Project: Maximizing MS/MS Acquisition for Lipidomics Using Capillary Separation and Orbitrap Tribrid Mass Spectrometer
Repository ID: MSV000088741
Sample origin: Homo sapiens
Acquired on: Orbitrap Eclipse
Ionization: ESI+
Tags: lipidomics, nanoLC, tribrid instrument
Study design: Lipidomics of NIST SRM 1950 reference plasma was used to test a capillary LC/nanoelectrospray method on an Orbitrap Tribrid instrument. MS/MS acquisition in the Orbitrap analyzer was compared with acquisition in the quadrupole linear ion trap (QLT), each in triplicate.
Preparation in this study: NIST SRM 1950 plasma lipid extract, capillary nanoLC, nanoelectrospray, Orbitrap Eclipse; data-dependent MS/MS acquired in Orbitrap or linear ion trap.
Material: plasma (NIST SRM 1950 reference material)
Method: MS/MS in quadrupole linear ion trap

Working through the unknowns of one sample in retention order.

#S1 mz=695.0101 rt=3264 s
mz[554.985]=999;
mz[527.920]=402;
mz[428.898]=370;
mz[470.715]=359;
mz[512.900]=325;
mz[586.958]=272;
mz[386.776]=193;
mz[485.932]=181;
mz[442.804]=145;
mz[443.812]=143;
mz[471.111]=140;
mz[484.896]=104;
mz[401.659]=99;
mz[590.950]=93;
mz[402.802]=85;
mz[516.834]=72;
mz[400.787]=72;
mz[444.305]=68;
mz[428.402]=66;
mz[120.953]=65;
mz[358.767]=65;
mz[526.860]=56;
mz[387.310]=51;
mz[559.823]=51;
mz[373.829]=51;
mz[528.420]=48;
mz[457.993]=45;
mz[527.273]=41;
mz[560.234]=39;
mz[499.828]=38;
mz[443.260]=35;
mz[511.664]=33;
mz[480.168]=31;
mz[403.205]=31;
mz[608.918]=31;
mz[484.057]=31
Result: Reads as inorganic or metal-containing ion.

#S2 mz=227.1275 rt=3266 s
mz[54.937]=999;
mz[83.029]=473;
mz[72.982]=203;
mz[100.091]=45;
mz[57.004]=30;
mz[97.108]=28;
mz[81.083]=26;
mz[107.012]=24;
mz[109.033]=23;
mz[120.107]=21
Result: The ion is C12H19O4+. This scan alone may not settle the call. Some main peaks are unassigned, so the spectrum may be mixed.

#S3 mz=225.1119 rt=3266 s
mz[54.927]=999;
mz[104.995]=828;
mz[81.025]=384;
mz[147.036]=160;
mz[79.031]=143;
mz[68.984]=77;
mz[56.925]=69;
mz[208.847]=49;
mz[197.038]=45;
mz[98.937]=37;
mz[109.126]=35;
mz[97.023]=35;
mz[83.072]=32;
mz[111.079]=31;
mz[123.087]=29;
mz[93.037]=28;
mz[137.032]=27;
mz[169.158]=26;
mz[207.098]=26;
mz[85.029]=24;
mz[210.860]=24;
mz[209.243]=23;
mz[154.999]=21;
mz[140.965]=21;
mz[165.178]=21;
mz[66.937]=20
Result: The ion is C12H17O4+. This scan alone may not settle the call.

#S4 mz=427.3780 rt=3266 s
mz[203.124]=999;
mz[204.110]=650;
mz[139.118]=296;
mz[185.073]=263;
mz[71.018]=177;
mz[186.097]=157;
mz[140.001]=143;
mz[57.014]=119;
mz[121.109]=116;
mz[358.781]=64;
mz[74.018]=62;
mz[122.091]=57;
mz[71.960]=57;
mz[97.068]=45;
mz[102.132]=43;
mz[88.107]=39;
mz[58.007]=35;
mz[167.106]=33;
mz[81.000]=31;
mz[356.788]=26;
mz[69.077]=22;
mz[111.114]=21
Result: The ion is C26H51O4+. This scan alone may not settle the call. Some main peaks are unassigned, so the spectrum may be mixed.

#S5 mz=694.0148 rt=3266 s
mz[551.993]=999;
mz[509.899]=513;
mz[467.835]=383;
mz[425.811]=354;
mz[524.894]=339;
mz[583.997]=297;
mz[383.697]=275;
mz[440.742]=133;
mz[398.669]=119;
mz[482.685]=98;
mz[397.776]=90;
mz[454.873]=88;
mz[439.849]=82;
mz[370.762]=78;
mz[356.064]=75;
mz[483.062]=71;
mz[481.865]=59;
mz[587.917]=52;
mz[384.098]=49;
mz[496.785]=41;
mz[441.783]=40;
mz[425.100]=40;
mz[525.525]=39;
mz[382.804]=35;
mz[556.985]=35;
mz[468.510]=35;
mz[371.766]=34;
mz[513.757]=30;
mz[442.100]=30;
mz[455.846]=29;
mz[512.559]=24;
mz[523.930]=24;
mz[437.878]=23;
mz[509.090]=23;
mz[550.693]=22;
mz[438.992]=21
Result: Reads as inorganic or metal-containing ion.

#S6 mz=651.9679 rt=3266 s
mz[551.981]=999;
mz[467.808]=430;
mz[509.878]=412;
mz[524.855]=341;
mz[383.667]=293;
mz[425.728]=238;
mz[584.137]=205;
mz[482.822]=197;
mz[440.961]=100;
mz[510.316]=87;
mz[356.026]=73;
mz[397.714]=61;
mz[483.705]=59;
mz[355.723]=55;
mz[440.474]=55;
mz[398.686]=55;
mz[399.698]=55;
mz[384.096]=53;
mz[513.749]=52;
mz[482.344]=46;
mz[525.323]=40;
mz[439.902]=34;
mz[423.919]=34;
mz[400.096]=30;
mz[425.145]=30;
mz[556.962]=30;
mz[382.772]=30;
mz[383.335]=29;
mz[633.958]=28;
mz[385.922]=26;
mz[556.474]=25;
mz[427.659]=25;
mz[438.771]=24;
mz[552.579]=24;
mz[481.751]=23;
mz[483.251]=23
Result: Reads as inorganic or metal-containing ion.

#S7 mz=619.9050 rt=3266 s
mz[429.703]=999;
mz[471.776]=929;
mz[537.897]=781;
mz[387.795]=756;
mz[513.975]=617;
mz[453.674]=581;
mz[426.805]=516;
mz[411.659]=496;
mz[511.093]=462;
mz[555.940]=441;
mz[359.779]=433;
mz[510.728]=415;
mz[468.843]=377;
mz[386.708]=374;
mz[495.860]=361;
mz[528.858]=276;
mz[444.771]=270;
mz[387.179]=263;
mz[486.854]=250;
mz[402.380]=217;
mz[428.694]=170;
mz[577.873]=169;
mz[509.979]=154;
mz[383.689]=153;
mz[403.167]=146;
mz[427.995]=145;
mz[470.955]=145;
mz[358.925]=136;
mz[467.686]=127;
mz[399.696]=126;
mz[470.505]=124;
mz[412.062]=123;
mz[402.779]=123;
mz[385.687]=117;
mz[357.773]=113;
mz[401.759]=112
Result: Reads as inorganic or metal-containing ion.

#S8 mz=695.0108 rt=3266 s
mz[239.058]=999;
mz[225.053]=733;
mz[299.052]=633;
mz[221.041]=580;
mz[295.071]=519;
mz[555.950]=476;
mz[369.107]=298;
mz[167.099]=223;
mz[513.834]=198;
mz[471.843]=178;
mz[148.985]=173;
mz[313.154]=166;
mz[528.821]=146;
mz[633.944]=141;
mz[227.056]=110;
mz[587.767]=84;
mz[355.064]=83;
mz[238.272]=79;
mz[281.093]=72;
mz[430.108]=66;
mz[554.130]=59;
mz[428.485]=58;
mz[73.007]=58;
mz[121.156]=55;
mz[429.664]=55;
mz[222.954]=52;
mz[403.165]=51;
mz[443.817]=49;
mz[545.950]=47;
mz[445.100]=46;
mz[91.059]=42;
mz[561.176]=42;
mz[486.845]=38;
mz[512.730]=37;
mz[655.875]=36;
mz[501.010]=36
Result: Reads as inorganic or metal-containing ion. This scan alone may not settle the call.
